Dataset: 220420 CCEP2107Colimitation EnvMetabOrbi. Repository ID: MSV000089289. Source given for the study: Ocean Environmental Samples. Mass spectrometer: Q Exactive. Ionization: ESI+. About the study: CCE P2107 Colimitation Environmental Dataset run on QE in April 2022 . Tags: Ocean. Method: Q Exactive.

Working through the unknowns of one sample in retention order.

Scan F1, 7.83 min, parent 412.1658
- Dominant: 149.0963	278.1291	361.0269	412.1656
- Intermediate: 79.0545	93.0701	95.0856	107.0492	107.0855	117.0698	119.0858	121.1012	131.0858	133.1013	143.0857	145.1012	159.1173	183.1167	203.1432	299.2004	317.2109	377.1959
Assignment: Tentatively Coelenteramide, O=C(Cc1ccc(O)cc1)Nc1ncc(-c2ccc(O)cc2)nc1Cc1ccccc1 (C25H21N3O3, [M+H]+). (p = 0.62).
Chance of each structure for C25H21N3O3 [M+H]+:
- Coelenteramide, O=C(Cc1ccc(O)cc1)Nc1ncc(-c2ccc(O)cc2)nc1Cc1ccccc1 (62%)
- none of these (38%)
Assigned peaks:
- m/z 79.0545 C6H7+
- m/z 93.0701 C7H9+
- m/z 95.0856 C7H11+
- m/z 107.0492 C7H7O+
- m/z 107.0855 C8H11+
- m/z 117.0698 C9H9+
- m/z 119.0858 C9H11+
- m/z 121.1012 C9H13+
- m/z 131.0858 C10H11+
- m/z 133.1013 C10H13+
- m/z 143.0857 C11H11+
- m/z 145.1012 C11H13+
- m/z 149.0963 C10H13O+
- m/z 159.1173 C12H15+
- m/z 183.1167 C14H15+
- m/z 278.1291 C17H16N3O+
- m/z 412.1656 C25H22N3O3+ precursor

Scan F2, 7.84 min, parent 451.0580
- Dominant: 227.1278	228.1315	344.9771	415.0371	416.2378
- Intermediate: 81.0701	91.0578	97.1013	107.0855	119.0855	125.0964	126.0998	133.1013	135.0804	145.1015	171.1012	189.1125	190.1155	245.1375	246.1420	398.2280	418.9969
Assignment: Precursor loses 2 H2O to 415.0371. Small ions: 145.1015 C11H13+, 135.0804 C9H11O+, 133.1013 C10H13+, 125.0964 C8H13O+, 119.0855 C9H11+, 107.0855 C8H11+, 97.1013 C7H13+, 81.0701 C6H9+.

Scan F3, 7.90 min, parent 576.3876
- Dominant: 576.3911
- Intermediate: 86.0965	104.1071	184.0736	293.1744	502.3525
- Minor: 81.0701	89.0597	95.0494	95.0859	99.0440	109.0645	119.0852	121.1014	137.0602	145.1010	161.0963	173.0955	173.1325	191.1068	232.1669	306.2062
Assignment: Small ions: 173.1325 C13H17+, 145.1010 C11H13+, 137.0602 C8H9O2+, 121.1014 C9H13+, 109.0645 C7H9O+, 104.1071 C5H14NO+, 99.0440 C5H7O2+, 95.0859 C7H11+, 95.0494 C6H7O+, 89.0597 C4H9O2+, 86.0965 C5H12N+, 81.0701 C6H9+. Commonly read as 104.1071 (choline), though other structures fit. Formula candidates: C31H55NNaO7+, score 0.22.

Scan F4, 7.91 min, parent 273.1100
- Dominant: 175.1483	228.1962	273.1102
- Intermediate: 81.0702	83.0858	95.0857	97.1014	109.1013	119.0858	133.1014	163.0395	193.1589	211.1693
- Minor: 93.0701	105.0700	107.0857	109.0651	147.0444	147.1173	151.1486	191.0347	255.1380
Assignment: Likely formula C14H18O4 ([M+Na]+, ion C14H18NaO4+).

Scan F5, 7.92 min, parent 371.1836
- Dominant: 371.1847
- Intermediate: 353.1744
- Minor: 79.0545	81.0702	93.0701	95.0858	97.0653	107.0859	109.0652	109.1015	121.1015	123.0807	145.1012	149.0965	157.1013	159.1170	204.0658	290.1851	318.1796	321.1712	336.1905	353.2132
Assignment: Tentative composition C20H28NaO5+. (p = 0.54).
Assigned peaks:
- m/z 79.0545 C6H7+
- m/z 81.0702 C6H9+
- m/z 93.0701 C7H9+
- m/z 95.0858 C7H11+
- m/z 97.0653 C6H9O+
- m/z 107.0859 C8H11+
- m/z 109.0652 C7H9O+
- m/z 109.1015 C8H13+
- m/z 121.1015 C9H13+
- m/z 123.0807 C8H11O+
- m/z 145.1012 C11H13+
- m/z 149.0965 C10H13O+
- m/z 157.1013 C12H13+
- m/z 159.1170 C12H15+
- m/z 318.1796 C17H27NaO4+•
- m/z 371.1847 C20H28NaO5+ precursor

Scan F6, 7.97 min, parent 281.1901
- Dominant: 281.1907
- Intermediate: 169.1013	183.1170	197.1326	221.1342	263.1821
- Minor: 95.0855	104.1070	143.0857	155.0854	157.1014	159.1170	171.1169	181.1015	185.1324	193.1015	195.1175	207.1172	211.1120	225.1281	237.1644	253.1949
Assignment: Composition C20H25O+; not identified further. (p = 0.99).
Assigned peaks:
- m/z 95.0855 C7H11+
- m/z 143.0857 C11H11+
- m/z 155.0854 C12H11+
- m/z 157.1014 C12H13+
- m/z 159.1170 C12H15+
- m/z 169.1013 C13H13+
- m/z 171.1169 C13H15+
- m/z 181.1015 C14H13+
- m/z 183.1170 C14H15+ loss of C6H10O
- m/z 185.1324 C14H17+ loss of C6H8O
- m/z 193.1015 C15H13+ loss of C5H12O
- m/z 195.1175 C15H15+ loss of C5H10O
- m/z 197.1326 C15H17+ loss of C5H8O
- m/z 207.1172 C16H15+ loss of C4H10O
- m/z 211.1120 C15H15O+ loss of C5H10
- m/z 225.1281 C16H17O+ loss of C4H8
- m/z 237.1644 C18H21+ loss of C2H4O
- m/z 253.1949 C19H25+ loss of CO
- m/z 281.1907 C20H25O+ precursor

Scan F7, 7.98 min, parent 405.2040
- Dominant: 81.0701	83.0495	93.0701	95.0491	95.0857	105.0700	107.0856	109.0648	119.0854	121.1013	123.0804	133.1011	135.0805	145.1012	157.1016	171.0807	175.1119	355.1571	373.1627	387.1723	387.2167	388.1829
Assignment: Likely formula C21H34O5 ([M+K]+, ion C21H34KO5+). This ion alone may not settle the call. (p = 0.84).
Assigned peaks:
- m/z 81.0701 C6H9+
- m/z 83.0495 C5H7O+
- m/z 93.0701 C7H9+
- m/z 95.0491 C6H7O+
- m/z 95.0857 C7H11+
- m/z 105.0700 C8H9+
- m/z 107.0856 C8H11+
- m/z 109.0648 C7H9O+
- m/z 119.0854 C9H11+
- m/z 121.1013 C9H13+
- m/z 123.0804 C8H11O+
- m/z 133.1011 C10H13+
- m/z 135.0805 C9H11O+
- m/z 145.1012 C11H13+
- m/z 157.1016 C12H13+
- m/z 171.0807 C12H11O+
- m/z 175.1119 C12H15O+

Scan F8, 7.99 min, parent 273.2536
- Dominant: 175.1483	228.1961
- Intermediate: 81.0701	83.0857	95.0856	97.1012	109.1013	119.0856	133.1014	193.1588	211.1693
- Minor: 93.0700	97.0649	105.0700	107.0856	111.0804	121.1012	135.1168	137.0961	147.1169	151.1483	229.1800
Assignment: Precursor loses C2H7N to 228.1961. Small ions: 151.1483 C11H19+, 109.1013 C8H13+, 97.1012 C7H13+, 95.0856 C7H11+, 83.0857 C6H11+, 81.0701 C6H9+. Formula candidates: C15H33N2O2+, score 0.13.

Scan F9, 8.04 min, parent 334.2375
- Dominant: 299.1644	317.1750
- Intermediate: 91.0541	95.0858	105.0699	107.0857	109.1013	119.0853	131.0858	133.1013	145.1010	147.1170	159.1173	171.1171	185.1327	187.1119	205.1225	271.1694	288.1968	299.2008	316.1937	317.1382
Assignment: Tentative composition C20H32NO3+. (p = 0.57).
Assigned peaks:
- m/z 91.0541 C7H7+
- m/z 95.0858 C7H11+
- m/z 105.0699 C8H9+
- m/z 107.0857 C8H11+
- m/z 109.1013 C8H13+
- m/z 119.0853 C9H11+
- m/z 131.0858 C10H11+
- m/z 133.1013 C10H13+
- m/z 145.1010 C11H13+
- m/z 147.1170 C11H15+
- m/z 159.1173 C12H15+
- m/z 171.1171 C13H15+
- m/z 185.1327 C14H17+
- m/z 187.1119 C13H15O+
- m/z 205.1225 C13H17O2+
- m/z 271.1694 C18H23O2+ loss of C2H9NO
- m/z 288.1968 C18H26NO2+ loss of C2H6O
- m/z 299.2008 C20H27O2+ loss of H2O + NH3

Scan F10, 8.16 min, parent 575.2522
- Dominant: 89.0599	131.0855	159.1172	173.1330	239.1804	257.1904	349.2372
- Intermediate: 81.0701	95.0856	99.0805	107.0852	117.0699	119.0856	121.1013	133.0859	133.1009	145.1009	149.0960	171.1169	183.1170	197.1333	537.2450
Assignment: Formula candidates: C27H43O11S+, score 0.73. Top candidate: [M+H]+ of C27H42O11S. Assuming C27H43O11S+: assigned ions: 349.2372 C21H33O4+, 257.1904 C18H25O+, 239.1804 C18H23+, 197.1333 C15H17+, 183.1170 C14H15+, 173.1330 C13H17+, 171.1169 C13H15+, 159.1172 C12H15+, 149.0960 C10H13O+, 145.1009 C11H13+, 133.1009 C10H13+, 133.0859 C6H13O3+, 131.0855 C10H11+, 121.1013 C9H13+, 119.0856 C9H11+, 117.0699 C9H9+, 107.0852 C8H11+, 99.0805 C6H11O+, 95.0856 C7H11+, 89.0599 C4H9O2+, 81.0701 C6H9+.

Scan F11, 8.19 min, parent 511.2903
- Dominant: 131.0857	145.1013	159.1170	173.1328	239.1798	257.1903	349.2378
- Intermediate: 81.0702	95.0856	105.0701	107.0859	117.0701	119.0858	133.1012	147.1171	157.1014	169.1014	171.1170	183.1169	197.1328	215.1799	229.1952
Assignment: A weak lead: MGMG 18:5, C27H42O9, [M+H]+. (p = 0.67).
Assigned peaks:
- m/z 81.0702 C6H9+
- m/z 95.0856 C7H11+
- m/z 105.0701 C8H9+
- m/z 107.0859 C8H11+
- m/z 117.0701 C9H9+
- m/z 119.0858 C9H11+
- m/z 131.0857 C10H11+
- m/z 133.1012 C10H13+
- m/z 145.1013 C11H13+
- m/z 147.1171 C11H15+
- m/z 157.1014 C12H13+
- m/z 159.1170 C12H15+
- m/z 169.1014 C13H13+
- m/z 171.1170 C13H15+
- m/z 173.1328 C13H17+
- m/z 183.1169 C14H15+
- m/z 197.1328 C15H17+
- m/z 215.1799 C16H23+
- m/z 229.1952 C17H25+
- m/z 239.1798 C18H23+
- m/z 257.1903 C18H25O+
- m/z 349.2378 C21H33O4+

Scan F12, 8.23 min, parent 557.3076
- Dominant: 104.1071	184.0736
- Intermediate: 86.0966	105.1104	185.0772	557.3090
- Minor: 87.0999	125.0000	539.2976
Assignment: Composition C28H47NO8P+; not identified further. Class: Glycerophospholipids. What was isolated is the M+1 isotope of that ion. (p = 0.95)

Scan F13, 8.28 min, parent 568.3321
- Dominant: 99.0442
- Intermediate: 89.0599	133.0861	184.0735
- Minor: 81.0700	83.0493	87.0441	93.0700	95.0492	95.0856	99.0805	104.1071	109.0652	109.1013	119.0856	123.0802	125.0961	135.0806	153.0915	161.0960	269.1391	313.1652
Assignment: Likely formula C26H46O12 ([M+NH4]+, ion C26H50NO12+). A better scan would help confirm this. (p = 0.72).
Assigned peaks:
- m/z 81.0700 C6H9+
- m/z 87.0441 C4H7O2+
- m/z 89.0599 C4H9O2+
- m/z 95.0492 C6H7O+
- m/z 95.0856 C7H11+
- m/z 99.0442 C5H7O2+
- m/z 99.0805 C6H11O+
- m/z 133.0861 C6H13O3+
- m/z 184.0735 C9H12O4+•
- m/z 269.1391 C14H21O5+

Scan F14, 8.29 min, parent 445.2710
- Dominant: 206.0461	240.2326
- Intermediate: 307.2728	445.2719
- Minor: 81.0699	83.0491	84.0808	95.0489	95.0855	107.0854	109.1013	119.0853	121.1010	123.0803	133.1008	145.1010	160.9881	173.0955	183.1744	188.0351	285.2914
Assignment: Likely CCCCCCCCCCCC(=O)NCCC[N+](C)(C)CC(O)CS(=O)(=O)[O-] or a close isomer (C20H42N2O5S, [M+Na]+). Class: Fatty Acyls. (p = 0.76).
Chance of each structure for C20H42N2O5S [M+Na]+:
- CCCCCCCCCCCC(=O)NCCC[N+](C)(C)CC(O)CS(=O)(=O)[O-] (76%)
- none of these (24%)
Assigned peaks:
- m/z 95.0855 C7H11+
- m/z 109.1013 C8H13+
- m/z 206.0461 C5H13NNaO4S+
- m/z 240.2326 C15H30NO+
- m/z 307.2728 C17H36N2NaO+
- m/z 445.2719 C20H42N2NaO5S+ precursor

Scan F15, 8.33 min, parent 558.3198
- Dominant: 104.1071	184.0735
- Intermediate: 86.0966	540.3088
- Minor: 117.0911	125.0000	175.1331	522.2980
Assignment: A weak lead: LPC 20:5;O, C28H48NO8P, [M+H]+. (p = 0.67).
Assigned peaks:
- m/z 86.0966 C5H12N+
- m/z 104.1071 C5H14NO+
- m/z 117.0911 C6H13O2+
- m/z 125.0000 C2H6O4P+
- m/z 184.0735 C5H15NO4P+
- m/z 522.2980 C28H45NO6P+ loss of 2 H2O
- m/z 540.3088 C28H47NO7P+ loss of H2O

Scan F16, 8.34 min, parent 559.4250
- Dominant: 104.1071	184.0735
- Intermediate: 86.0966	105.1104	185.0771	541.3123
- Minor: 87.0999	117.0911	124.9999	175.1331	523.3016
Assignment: Small ions: 117.0911 C6H13O2+, 104.1071 C5H14NO+, 86.0966 C5H12N+. Commonly read as 104.1071 (choline), though other structures fit.

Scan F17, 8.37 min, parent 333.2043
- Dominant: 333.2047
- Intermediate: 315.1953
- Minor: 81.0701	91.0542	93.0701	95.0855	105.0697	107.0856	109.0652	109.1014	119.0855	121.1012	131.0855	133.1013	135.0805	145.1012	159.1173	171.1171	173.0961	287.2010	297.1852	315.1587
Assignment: Tentative composition C18H30NaO4+. The call may need more than this one scan. (p = 0.66).
Assigned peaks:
- m/z 81.0701 C6H9+
- m/z 91.0542 C7H7+
- m/z 93.0701 C7H9+
- m/z 95.0855 C7H11+
- m/z 105.0697 C8H9+
- m/z 107.0856 C8H11+
- m/z 109.0652 C7H9O+
- m/z 109.1014 C8H13+
- m/z 119.0855 C9H11+
- m/z 121.1012 C9H13+
- m/z 131.0855 C10H11+
- m/z 133.1013 C10H13+
- m/z 135.0805 C9H11O+
- m/z 145.1012 C11H13+
- m/z 159.1173 C12H15+
- m/z 171.1171 C13H15+
- m/z 173.0961 C12H13O+
- m/z 333.2047 C18H30NaO4+ precursor

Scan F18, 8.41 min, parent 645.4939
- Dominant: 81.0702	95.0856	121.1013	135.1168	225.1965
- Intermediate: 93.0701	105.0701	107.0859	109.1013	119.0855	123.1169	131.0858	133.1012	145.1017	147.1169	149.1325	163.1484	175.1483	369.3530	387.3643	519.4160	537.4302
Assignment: Small ions: 163.1484 C12H19+, 149.1325 C11H17+, 147.1169 C11H15+, 145.1017 C11H13+, 135.1168 C10H15+, 133.1012 C10H13+, 131.0858 C10H11+, 123.1169 C9H15+, 121.1013 C9H13+, 119.0855 C9H11+, 109.1013 C8H13+, 107.0859 C8H11+, 105.0701 C8H9+, 95.0856 C7H11+, 93.0701 C7H9+, 81.0702 C6H9+.

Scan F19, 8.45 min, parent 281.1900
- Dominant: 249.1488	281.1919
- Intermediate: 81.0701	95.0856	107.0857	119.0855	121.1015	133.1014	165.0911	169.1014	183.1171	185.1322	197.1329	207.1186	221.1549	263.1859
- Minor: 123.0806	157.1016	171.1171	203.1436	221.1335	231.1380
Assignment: Tentative composition C20H25O+. (p = 0.66).
Assigned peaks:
- m/z 81.0701 C6H9+
- m/z 95.0856 C7H11+
- m/z 107.0857 C8H11+
- m/z 119.0855 C9H11+
- m/z 121.1015 C9H13+
- m/z 123.0806 C8H11O+
- m/z 133.1014 C10H13+
- m/z 157.1016 C12H13+
- m/z 169.1014 C13H13+
- m/z 171.1171 C13H15+
- m/z 183.1171 C14H15+ loss of C6H10O
- m/z 185.1322 C14H17+ loss of C6H8O
- m/z 197.1329 C15H17+ loss of C5H8O
- m/z 203.1436 C14H19O+ loss of C6H6
- m/z 221.1335 C17H17+ loss of C3H8O
- m/z 281.1919 C20H25O+ precursor

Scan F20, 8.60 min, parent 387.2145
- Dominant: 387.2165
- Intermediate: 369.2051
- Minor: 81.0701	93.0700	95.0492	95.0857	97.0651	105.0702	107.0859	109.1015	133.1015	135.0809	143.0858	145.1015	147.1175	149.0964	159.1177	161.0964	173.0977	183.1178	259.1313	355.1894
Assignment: Likely formula C21H32O5 ([M+Na]+, ion C21H32NaO5+). (p = 0.85).
Chance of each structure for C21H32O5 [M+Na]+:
- Tetrahydrocortisone, CC12CCC(O)CC1CCC1C2C(=O)CC2(C)C1CCC2(O)C(=O)CO (19%)
- none of these (81%)
Assigned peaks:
- m/z 81.0701 C6H9+
- m/z 93.0700 C7H9+
- m/z 95.0492 C6H7O+
- m/z 95.0857 C7H11+
- m/z 97.0651 C6H9O+
- m/z 105.0702 C8H9+
- m/z 107.0859 C8H11+
- m/z 109.1015 C8H13+
- m/z 133.1015 C10H13+
- m/z 135.0809 C9H11O+
- m/z 143.0858 C11H11+
- m/z 145.1015 C11H13+
- m/z 147.1175 C11H15+
- m/z 149.0964 C10H13O+
- m/z 159.1177 C12H15+
- m/z 161.0964 C11H13O+
- m/z 183.1178 C14H15+
- m/z 259.1313 C14H20NaO3+
- m/z 355.1894 C20H28NaO4+ loss of CH4O
- m/z 369.2051 C21H30NaO4+ loss of H2O
- m/z 387.2165 C21H32NaO5+ precursor

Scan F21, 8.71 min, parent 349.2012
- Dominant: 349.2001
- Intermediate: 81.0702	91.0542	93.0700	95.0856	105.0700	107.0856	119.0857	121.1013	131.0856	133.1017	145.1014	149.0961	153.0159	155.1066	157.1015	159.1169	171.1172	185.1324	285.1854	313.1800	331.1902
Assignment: Likely formula C20H28O5 ([M+H]+, ion C20H29O5+). (p = 0.71).
Assigned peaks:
- m/z 81.0702 C6H9+
- m/z 91.0542 C7H7+
- m/z 93.0700 C7H9+
- m/z 95.0856 C7H11+
- m/z 105.0700 C8H9+
- m/z 107.0856 C8H11+
- m/z 119.0857 C9H11+
- m/z 121.1013 C9H13+
- m/z 131.0856 C10H11+
- m/z 133.1017 C10H13+
- m/z 145.1014 C11H13+
- m/z 149.0961 C10H13O+
- m/z 155.1066 C9H15O2+
- m/z 157.1015 C12H13+
- m/z 159.1169 C12H15+
- m/z 171.1172 C13H15+
- m/z 185.1324 C14H17+
- m/z 285.1854 C19H25O2+ loss of CH2O2 + H2O
- m/z 313.1800 C20H25O3+ loss of 2 H2O
- m/z 331.1902 C20H27O4+ loss of H2O
- m/z 349.2001 C20H29O5+ precursor

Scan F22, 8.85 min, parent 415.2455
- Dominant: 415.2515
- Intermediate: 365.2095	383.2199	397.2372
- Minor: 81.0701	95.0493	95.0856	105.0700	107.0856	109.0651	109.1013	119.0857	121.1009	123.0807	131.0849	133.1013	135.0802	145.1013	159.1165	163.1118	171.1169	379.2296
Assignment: Precursor loses CH4O to 383.2199. Small ions: 171.1169 C13H15+, 163.1118 C11H15O+, 145.1013 C11H13+, 135.0802 C9H11O+, 133.1013 C10H13+, 123.0807 C8H11O+, 121.1009 C9H13+, 119.0857 C9H11+, 109.1013 C8H13+, 109.0651 C7H9O+, 107.0856 C8H11+, 105.0700 C8H9+, 95.0856 C7H11+, 95.0493 C6H7O+, 81.0701 C6H9+.
